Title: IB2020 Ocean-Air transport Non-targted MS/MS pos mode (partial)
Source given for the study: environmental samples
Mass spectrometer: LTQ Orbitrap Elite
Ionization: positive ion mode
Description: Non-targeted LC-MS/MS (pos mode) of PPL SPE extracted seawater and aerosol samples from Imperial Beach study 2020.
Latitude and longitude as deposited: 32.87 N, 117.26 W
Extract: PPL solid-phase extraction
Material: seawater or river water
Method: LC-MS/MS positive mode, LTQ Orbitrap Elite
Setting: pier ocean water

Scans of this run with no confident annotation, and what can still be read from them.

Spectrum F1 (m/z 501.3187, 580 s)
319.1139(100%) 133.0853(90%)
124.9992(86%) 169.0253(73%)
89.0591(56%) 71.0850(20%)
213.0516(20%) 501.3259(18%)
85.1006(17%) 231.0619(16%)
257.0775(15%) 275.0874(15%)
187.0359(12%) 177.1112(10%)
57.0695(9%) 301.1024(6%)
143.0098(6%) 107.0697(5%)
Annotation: [M+H]+ of C23H49O9P; a weak lead is CCCCCCCCCCCCCOCCOCCOCCOCCOCCOP(=O)(O)O or something close to it. Likely class: Organic phosphoric acids and derivatives. Confidence 0.51.
Possible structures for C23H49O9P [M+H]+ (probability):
CCCCCCCCCCCCCOCCOCCOCCOCCOCCOP(=O)(O)O (21%)
something else (79%)
Annotated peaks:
57.0695 = C4H9+
71.0850 = C5H11+
85.1006 = C6H13+
89.0591 = C4H9O2+
107.0697 = C4H11O3+
124.9992 = C2H6O4P+
133.0853 = C6H13O3+
143.0098 = C2H8O5P+
169.0253 = C4H10O5P+
177.1112 = C8H17O4+
187.0359 = C4H12O6P+
213.0516 = C6H14O6P+
231.0619 = C6H16O7P+
257.0775 = C8H18O7P+
275.0874 = C8H20O8P+
301.1024 = C10H22O8P+
319.1139 = C10H24O9P+

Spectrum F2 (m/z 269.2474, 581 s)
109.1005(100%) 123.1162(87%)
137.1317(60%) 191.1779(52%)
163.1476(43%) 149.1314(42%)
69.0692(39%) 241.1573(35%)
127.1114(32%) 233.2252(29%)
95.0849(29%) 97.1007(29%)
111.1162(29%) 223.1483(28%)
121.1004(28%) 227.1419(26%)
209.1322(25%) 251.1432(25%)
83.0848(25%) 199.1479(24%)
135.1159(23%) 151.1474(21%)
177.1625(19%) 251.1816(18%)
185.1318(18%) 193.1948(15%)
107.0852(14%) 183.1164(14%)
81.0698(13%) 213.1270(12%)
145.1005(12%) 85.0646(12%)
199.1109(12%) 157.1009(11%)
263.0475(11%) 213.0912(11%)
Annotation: Ion C17H33O2+, likely [M+H]+ of C17H32O2; structure open. Confidence 0.80.
Possible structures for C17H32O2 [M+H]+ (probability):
CC(O)CC1C(C)(O)CCC2C(C)(C)CCCC21C (12%)
CC1CC(C)(C)C2CCC(C)(O)C(CCO)C2(C)C1 (3%)
something else (85%)
Annotated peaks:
69.0692 = C5H9+
81.0698 = C6H9+
83.0848 = C6H11+
85.0646 = C5H9O+
95.0849 = C7H11+
97.1007 = C7H13+
107.0852 = C8H11+
109.1005 = C8H13+
111.1162 = C8H15+
121.1004 = C9H13+
123.1162 = C9H15+
127.1114 = C8H15O+
135.1159 = C10H15+
137.1317 = C10H17+
151.1474 = C11H19+
191.1779 = C14H23+
193.1948 = C14H25+
233.2252 = C17H29+

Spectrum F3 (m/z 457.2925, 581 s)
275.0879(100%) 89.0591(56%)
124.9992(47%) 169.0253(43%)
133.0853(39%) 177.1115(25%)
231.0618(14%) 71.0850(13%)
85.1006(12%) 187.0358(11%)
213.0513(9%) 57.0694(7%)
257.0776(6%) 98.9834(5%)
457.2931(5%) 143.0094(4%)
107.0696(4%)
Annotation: [M+H]+ of C21H45O8P; a weak lead is CCCCCCCCCCCCCOCCOCCOCCOCCOP(=O)(O)O or something close to it. Likely class: Organic phosphoric acids and derivatives. Confidence 0.51.
Possible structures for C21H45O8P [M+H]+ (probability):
CCCCCCCCCCCCCOCCOCCOCCOCCOP(=O)(O)O (32%)
CC(C)CCCCCCCCCCOCCOCCOCCOCCOP(=O)(O)O (in silico) (3%)
something else (65%)
Annotated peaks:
57.0694 = C4H9+
71.0850 = C5H11+
85.1006 = C6H13+
89.0591 = C4H9O2+
98.9834 = H4O4P+
107.0696 = C4H11O3+
124.9992 = C2H6O4P+
133.0853 = C6H13O3+
143.0094 = C2H8O5P+
169.0253 = C4H10O5P+
177.1115 = C8H17O4+
187.0358 = C4H12O6P+
213.0513 = C6H14O6P+
231.0618 = C6H16O7P+
257.0776 = C8H18O7P+
275.0879 = C8H20O8P+
457.2931 = C21H46O8P+ (precursor)

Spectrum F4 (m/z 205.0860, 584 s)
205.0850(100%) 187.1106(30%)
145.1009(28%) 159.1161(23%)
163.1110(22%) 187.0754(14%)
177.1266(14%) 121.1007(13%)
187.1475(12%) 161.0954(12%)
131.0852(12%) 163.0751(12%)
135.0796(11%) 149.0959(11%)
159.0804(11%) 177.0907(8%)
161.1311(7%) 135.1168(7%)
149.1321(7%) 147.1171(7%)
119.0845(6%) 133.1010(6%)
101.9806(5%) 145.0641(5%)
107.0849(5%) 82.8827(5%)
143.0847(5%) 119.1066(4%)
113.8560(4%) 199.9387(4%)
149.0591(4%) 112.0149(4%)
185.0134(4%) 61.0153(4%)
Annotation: Composition C12H13O3+; not identified further. Confidence 0.99.
Annotated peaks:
107.0849 = C8H11+
112.0149 = C5H4O3+•
119.0845 = C9H11+
121.1007 = C9H13+
131.0852 = C10H11+
133.1010 = C10H13+
135.0796 = C9H11O+
143.0847 = C11H11+
145.0641 = C10H9O+
149.0591 = C9H9O2+
149.0959 = C10H13O+
159.0804 = C11H11O+
161.0954 = C11H13O+
163.0751 = C10H11O2+
177.0907 = C11H13O2+
187.0754 = C12H11O2+
205.0850 = C12H13O3+ (precursor)

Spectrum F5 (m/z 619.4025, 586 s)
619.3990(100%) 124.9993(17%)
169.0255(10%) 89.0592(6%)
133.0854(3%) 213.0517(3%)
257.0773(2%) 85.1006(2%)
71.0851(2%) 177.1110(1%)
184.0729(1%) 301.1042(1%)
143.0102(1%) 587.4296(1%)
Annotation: Best ion formula, uncertain: C30H60NaO11+. This ion alone may not settle the call. Confidence 0.72.
Annotated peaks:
71.0851 = C5H11+
85.1006 = C6H13+
89.0592 = C4H9O2+
133.0854 = C6H13O3+
177.1110 = C8H17O4+
619.3990 = C30H60NaO11+ (precursor)

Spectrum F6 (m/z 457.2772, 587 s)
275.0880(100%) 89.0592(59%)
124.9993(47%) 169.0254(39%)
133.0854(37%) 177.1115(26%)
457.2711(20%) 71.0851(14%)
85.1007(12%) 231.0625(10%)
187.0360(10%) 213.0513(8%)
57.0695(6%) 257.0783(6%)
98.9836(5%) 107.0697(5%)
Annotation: Composition C22H42NaO8+; not identified further. This scan alone may not settle the call. Confidence 0.95.
Annotated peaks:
57.0695 = C4H9+
71.0851 = C5H11+
85.1007 = C6H13+
89.0592 = C4H9O2+
107.0697 = C4H11O3+
133.0854 = C6H13O3+
177.1115 = C8H17O4+
457.2711 = C22H42NaO8+ (precursor)

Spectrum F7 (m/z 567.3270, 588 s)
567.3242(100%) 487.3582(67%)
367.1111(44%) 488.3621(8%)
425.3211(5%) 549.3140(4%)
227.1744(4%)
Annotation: Best ion formula, uncertain: C25H53NaO10P+. Confidence 0.68.
Possible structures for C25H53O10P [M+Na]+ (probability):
CCCCCCCCCCCCCOCCOCCOCCOCCOCCOCCOP(=O)(O)O (33%)
CC(C)CCCCCCCCCCOCCOCCOCCOCCOCCOCCOP(=O)(O)O (5%)
something else (62%)
Annotated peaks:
367.1111 = C12H25NaO9P+
425.3211 = C23H46NaO5+
487.3582 = C25H52NaO7+
549.3140 = C25H51NaO9P+
567.3242 = C25H53NaO10P+ (precursor)

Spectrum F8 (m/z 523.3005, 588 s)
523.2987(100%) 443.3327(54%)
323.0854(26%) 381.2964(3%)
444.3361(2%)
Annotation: Ion C23H49NaO9P+, likely [M+Na]+ of C23H49O9P; structure open. Confidence 0.84.
Possible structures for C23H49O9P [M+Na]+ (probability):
CCCCCCCCCCCCCOCCOCCOCCOCCOCCOP(=O)(O)O (32%)
CC(C)CCCCCCCCCCOCCOCCOCCOCCOCCOP(=O)(O)O (in silico) (5%)
something else (63%)
Annotated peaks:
323.0854 = C10H21NaO8P+
381.2964 = C21H42NaO4+
443.3327 = C23H48NaO6+
523.2987 = C23H49NaO9P+ (precursor)

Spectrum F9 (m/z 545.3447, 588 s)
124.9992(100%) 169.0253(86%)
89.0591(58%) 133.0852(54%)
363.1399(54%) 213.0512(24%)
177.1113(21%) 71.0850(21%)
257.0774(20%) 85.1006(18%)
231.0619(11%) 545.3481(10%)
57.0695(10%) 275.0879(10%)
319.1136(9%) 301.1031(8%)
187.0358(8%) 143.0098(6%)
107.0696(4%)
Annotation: [M+H]+ of C25H53O10P; a weak lead is CCCCCCCCCCCCCOCCOCCOCCOCCOCCOCCOP(=O)(O)O or something close to it. Likely class: Organic phosphoric acids and derivatives. Confidence 0.51.
Possible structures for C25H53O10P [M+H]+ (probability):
CCCCCCCCCCCCCOCCOCCOCCOCCOCCOCCOP(=O)(O)O (18%)
CC(C)CCCCCCCCCCOCCOCCOCCOCCOCCOCCOP(=O)(O)O (8%)
something else (74%)
Annotated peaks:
57.0695 = C4H9+
71.0850 = C5H11+
85.1006 = C6H13+
89.0591 = C4H9O2+
107.0696 = C4H11O3+
124.9992 = C2H6O4P+
133.0852 = C6H13O3+
143.0098 = C2H8O5P+
169.0253 = C4H10O5P+
177.1113 = C8H17O4+
187.0358 = C4H12O6P+
213.0512 = C6H14O6P+
231.0619 = C6H16O7P+
257.0774 = C8H18O7P+
275.0879 = C8H20O8P+
301.1031 = C10H22O8P+
319.1136 = C10H24O9P+
363.1399 = C12H28O10P+
545.3481 = C25H54O10P+ (precursor)

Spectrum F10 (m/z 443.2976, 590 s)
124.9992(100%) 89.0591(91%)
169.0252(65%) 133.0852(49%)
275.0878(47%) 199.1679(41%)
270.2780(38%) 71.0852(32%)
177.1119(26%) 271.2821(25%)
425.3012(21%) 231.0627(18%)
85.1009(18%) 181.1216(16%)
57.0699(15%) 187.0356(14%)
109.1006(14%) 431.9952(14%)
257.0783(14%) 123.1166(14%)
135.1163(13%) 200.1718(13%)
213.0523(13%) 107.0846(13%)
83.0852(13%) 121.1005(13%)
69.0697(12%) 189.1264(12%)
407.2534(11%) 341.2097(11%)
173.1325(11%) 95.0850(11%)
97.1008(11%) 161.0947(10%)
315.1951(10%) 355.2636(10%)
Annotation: [M+Na]+ of C22H44O7; a weak lead is 3,6,9,12,15-Pentaoxaheptacosanoicacid, CCCCCCCCCCCCOCCOCCOCCOCCOCC(=O)O or something close to it. This scan alone may not settle the call. Confidence 0.62.
Possible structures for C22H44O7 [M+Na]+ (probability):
3,6,9,12,15-Pentaoxaheptacosanoicacid, CCCCCCCCCCCCOCCOCCOCCOCCOCC(=O)O (62%)
something else (38%)
Annotated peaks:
57.0699 = C4H9+
69.0697 = C5H9+
71.0852 = C5H11+
83.0852 = C6H11+
85.1009 = C6H13+
89.0591 = C4H9O2+
95.0850 = C7H11+
97.1008 = C7H13+
107.0846 = C8H11+
109.1006 = C8H13+
121.1005 = C9H13+
123.1166 = C9H15+
133.0852 = C6H13O3+
135.1163 = C10H15+
161.0947 = C11H13O+
173.1325 = C13H17+
177.1119 = C8H17O4+
181.1216 = C11H17O2+
189.1264 = C13H17O+
199.1679 = C12H23O2+

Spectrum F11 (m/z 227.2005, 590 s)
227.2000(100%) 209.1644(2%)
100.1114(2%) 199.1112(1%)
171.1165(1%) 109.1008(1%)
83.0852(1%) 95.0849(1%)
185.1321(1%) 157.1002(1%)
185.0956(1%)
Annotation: Ion C14H27O2+, likely [M+H]+ of C14H26O2; structure open.

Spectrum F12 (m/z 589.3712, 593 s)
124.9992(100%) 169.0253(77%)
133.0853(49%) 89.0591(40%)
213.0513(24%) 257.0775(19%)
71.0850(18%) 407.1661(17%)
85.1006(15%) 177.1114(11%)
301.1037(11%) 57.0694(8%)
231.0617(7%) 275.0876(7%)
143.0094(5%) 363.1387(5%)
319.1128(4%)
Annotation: Ion C27H58O11P+, likely [M+H]+ of C27H57O11P; structure open. Likely class: Organic phosphoric acids and derivatives. Confidence 0.80.
Possible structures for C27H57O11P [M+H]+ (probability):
CCCCCCCCCCCCCOCCOCCOCCOCCOCCOCCOCCOP(=O)(O)O (in silico) (6%)
CC(C)CCCCCCCCCCOCCOCCOCCOCCOCCOCCOCCOP(=O)(O)O (in silico) (4%)
something else (90%)
Annotated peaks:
57.0694 = C4H9+
71.0850 = C5H11+
85.1006 = C6H13+
89.0591 = C4H9O2+
124.9992 = C2H6O4P+
133.0853 = C6H13O3+
143.0094 = C2H8O5P+
169.0253 = C4H10O5P+
177.1114 = C8H17O4+
213.0513 = C6H14O6P+
231.0617 = C6H16O7P+
257.0775 = C8H18O7P+
275.0876 = C8H20O8P+
301.1037 = C10H22O8P+
319.1128 = C10H24O9P+
363.1387 = C12H28O10P+
407.1661 = C14H32O11P+

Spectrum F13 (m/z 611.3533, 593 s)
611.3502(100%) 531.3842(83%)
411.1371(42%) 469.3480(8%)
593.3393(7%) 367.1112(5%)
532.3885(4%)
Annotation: Best ion formula, uncertain: C27H57NaO11P+. Confidence 0.60.
Possible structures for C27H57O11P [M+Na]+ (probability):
CCCCCCCCCCCCCOCCOCCOCCOCCOCCOCCOCCOP(=O)(O)O (in silico) (14%)
something else (86%)
Annotated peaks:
367.1112 = C12H25NaO9P+
411.1371 = C14H29NaO10P+
469.3480 = C25H50NaO6+
531.3842 = C27H56NaO8+
593.3393 = C27H55NaO10P+
611.3502 = C27H57NaO11P+ (precursor)

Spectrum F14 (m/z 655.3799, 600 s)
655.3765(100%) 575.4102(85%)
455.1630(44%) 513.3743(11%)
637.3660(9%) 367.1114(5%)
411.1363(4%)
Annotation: Best ion formula, uncertain: C33H60KO10+. This ion alone may not settle the call.

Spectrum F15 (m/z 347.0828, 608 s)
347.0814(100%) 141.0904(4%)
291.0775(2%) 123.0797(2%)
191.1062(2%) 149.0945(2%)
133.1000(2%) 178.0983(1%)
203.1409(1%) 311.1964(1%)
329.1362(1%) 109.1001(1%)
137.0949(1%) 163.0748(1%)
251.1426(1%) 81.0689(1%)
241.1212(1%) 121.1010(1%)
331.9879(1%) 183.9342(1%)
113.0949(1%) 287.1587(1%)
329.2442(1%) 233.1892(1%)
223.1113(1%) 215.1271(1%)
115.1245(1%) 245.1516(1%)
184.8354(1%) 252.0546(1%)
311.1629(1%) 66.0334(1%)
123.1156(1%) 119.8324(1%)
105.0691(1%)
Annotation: Low-mass fragments fit 141.0904 C8H13O2+, 133.1000 C10H13+, 123.1156 C9H15+, 123.0797 C8H11O+, 121.1010 C9H13+, 109.1001 C8H13+, 105.0691 C8H9+, 66.0334 C4H4N+.

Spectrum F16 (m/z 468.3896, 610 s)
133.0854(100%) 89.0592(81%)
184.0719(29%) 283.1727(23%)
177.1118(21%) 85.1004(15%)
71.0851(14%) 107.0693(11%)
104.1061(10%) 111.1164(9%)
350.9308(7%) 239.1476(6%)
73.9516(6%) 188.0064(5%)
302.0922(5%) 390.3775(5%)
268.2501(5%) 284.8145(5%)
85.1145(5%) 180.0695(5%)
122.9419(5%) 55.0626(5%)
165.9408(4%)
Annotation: Ion C24H54NO7+, likely [M+NH4]+ of C24H50O7; structure open. Confidence 0.79.
Possible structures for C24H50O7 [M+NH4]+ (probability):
Hexaethylene glycol monododecyl ether, CCCCCCCCCCCCOCCOCCOCCOCCOCCOCCO (38%)
CCCCCCCCCCC(C)OCCOCCOCCOCCOCCOCCO (in silico) (5%)
something else (57%)
Annotated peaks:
71.0851 = C5H11+
85.1004 = C6H13+
107.0693 = C4H11O3+
111.1164 = C8H15+
239.1476 = C10H23O6+
